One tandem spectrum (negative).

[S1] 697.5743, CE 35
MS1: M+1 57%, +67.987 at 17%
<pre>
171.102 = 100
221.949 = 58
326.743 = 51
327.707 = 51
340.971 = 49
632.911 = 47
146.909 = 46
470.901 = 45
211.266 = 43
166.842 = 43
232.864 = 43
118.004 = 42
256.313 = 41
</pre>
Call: Reads as inorganic or metal-containing ion. It comes off at 6.9 min.

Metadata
Source: Homo sapiens
Instrument: Obitrap ID-X Tribrid
Sample metadata: decomposition stage: Skeletonised; time: 872 days post-mortem; method: HILIC, negative ESI, metabolomics; material: tibial bone; clinical group: deceased body donor
Data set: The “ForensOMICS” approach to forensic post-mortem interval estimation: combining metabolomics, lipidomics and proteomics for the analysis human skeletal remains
